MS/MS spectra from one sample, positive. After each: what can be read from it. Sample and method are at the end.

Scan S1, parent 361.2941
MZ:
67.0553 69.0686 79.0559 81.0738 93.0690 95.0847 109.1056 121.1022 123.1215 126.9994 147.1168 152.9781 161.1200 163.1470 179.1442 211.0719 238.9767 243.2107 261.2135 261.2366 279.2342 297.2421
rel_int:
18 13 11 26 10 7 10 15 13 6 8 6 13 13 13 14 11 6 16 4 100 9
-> Best ion formula, uncertain: C20H41O5+. Estimated probability 0.78. It comes off at 25.9 min.
Peaks:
67.0553 C5H7+
93.0690 C7H9+
95.0847 C7H11+
121.1022 C9H13+
147.1168 C11H15+
179.1442 C12H19O+
243.2107 C18H27+
279.2342 C18H31O2+
297.2421 C18H33O3+
Structure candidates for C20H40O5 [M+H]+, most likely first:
18% ethyl 9,10,18-trihydroxyoctadecanoate, CCOC(=O)CCCCCCCC(O)C(O)CCCCCCCCO
18% 12-ethoxy-9,13-dihydroxyoctadecanoic acid, CCCCCC(O)C(CCC(O)CCCCCCCC(=O)O)OCC
8% 1-hydroxybutan-2-yl 9,16-dihydroxyhexadecanoate, CCC(CO)OC(=O)CCCCCCCC(O)CCCCCCCO
5% 2-hydroxybutyl 9,16-dihydroxyhexadecanoate, CCC(O)COC(=O)CCCCCCCC(O)CCCCCCCO
51% something else

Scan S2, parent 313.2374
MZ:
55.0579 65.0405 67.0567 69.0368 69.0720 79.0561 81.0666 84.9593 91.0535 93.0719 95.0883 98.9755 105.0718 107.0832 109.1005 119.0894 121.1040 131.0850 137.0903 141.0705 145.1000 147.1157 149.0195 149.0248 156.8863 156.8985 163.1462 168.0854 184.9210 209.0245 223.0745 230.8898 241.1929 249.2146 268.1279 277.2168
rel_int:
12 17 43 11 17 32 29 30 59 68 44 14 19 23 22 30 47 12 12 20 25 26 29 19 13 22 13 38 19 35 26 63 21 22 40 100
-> The ion is C18H33O4+. Some main peaks are unassigned, so the spectrum may be mixed. It comes off at 25.9 min.

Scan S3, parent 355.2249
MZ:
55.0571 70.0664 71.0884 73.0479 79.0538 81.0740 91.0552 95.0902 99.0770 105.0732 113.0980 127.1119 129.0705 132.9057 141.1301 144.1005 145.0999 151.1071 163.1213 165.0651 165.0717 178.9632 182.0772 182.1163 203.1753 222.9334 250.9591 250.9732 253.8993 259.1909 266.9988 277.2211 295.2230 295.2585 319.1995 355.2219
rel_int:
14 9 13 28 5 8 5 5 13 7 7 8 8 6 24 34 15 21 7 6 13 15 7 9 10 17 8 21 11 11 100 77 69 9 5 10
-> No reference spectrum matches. No confident formula. Fragments with one fitting formula: 151.1071 C5H15N2O3+, 129.0705 C10H9+, 91.0552 C7H7+, 79.0538 C6H7+. It comes off at 26.1 min.

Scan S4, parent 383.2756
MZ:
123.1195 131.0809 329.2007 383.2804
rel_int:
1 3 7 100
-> Best ion formula, uncertain: C20H40NaO5+. This ion alone may not settle the call. It comes off at 25.9 min.

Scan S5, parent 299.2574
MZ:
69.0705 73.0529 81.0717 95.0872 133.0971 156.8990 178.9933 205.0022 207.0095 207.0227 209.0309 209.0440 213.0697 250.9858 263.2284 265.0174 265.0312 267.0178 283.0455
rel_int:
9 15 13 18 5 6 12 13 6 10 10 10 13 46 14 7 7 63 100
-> C18H35O3+; most likely C18H34O3 as [M+H]+. No structure assigned. Some main peaks are unassigned, so the spectrum may be mixed. It comes off at 26.0 min.

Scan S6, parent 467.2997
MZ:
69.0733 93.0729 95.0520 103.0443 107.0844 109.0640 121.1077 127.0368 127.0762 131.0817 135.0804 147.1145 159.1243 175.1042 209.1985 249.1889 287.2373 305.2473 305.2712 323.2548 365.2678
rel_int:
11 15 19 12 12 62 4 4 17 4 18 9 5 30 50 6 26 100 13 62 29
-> Best ion formula, uncertain: C26H43O7+. Estimated probability 0.68. It comes off at 26.0 min.
Peaks:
109.0640 C7H9O+
127.0762 C7H11O2+
135.0804 C9H11O+
287.2373 C20H31O+
305.2473 C20H33O2+
305.2712 C17H37O4+
365.2678 C22H37O4+

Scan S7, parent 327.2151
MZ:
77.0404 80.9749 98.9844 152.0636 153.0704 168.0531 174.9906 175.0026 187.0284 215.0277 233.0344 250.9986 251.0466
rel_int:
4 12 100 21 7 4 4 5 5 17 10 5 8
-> Best ion formula, uncertain: C18H31O5+. The call may need more than this one scan. Some main peaks are unassigned, so the spectrum may be mixed. It comes off at 26.0 min.

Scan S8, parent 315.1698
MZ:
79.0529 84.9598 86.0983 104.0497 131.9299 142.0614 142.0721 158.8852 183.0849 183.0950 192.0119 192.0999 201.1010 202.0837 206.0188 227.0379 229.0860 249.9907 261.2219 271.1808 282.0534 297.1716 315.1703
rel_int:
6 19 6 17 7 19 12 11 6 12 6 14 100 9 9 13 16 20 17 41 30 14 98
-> C18H23N2O3+; most likely C18H22N2O3 as [M+H]+. No structure assigned. It comes off at 25.9 min.

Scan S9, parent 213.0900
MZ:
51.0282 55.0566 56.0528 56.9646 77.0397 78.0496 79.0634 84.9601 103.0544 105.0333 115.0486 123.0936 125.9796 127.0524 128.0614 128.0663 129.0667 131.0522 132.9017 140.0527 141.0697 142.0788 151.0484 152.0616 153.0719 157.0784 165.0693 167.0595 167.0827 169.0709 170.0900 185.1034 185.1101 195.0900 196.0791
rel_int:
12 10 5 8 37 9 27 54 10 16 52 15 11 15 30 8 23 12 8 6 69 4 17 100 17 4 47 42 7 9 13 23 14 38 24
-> The ion is C14H13O2+. Some main peaks are unassigned, so the spectrum may be mixed. It comes off at 25.9 min.

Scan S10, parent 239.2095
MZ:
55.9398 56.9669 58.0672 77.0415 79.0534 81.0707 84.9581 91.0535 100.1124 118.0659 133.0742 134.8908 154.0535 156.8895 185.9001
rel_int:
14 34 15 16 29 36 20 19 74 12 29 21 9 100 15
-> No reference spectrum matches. No confident formula. Fragments with one fitting formula: 100.1124 C6H14N+. It comes off at 26.0 min.

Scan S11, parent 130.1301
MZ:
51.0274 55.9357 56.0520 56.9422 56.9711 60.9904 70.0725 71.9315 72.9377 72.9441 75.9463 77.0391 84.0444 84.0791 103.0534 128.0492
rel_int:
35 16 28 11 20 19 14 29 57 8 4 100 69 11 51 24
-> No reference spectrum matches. No confident formula. It comes off at 25.8 min.

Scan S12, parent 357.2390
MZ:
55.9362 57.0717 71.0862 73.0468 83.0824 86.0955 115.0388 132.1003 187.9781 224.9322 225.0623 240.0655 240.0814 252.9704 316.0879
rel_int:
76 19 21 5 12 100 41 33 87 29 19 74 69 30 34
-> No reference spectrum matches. No confident formula. Fragments with one fitting formula: 115.0388 C5H7O3+, 86.0955 C5H12N+, 71.0862 C5H11+. Commonly read as 86.0955 (leucine or isoleucine immonium), though other structures fit. It comes off at 25.8 min.

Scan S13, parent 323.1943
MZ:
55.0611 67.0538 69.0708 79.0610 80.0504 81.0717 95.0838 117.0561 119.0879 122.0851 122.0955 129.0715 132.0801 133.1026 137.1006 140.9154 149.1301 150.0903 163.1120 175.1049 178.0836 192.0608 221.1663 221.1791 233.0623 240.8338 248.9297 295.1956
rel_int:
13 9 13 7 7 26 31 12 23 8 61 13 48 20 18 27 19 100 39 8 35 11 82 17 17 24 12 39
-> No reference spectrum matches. No confident formula. Fragments with one fitting formula: 80.0504 C5H6N+, 69.0708 C5H9+, 67.0538 C5H7+. It comes off at 26.0 min.

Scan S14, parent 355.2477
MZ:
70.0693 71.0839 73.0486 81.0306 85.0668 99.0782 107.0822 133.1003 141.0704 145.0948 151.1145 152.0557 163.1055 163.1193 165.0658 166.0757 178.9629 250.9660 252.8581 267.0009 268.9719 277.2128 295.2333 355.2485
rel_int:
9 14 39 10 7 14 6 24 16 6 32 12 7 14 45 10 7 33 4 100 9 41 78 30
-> Best ion formula, uncertain: C20H35O5+. Some main peaks are unassigned, so the spectrum may be mixed. It comes off at 26.1 min.

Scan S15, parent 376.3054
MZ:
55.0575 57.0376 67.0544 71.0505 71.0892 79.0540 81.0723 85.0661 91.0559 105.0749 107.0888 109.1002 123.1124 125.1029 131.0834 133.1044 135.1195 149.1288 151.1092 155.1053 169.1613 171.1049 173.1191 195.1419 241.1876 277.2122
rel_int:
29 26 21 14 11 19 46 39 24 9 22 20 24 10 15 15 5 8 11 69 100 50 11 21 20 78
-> Best ion formula, uncertain: C20H42NO5+. The call may need more than this one scan. Some main peaks are unassigned, so the spectrum may be mixed. It comes off at 25.8 min.

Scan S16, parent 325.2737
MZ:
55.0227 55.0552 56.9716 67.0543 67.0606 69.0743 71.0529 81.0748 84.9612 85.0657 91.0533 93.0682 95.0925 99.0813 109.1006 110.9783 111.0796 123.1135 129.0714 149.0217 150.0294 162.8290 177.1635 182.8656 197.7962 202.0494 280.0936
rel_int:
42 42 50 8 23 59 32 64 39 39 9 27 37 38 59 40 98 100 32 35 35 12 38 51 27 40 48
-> Best ion formula, uncertain: C20H37O3+. It comes off at 25.9 min.

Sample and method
Source given for the study: vinegar
Mass spectrometer: Agilent 5977B,  TripleTOF5600
Sample: material: commercial vinegar
Title: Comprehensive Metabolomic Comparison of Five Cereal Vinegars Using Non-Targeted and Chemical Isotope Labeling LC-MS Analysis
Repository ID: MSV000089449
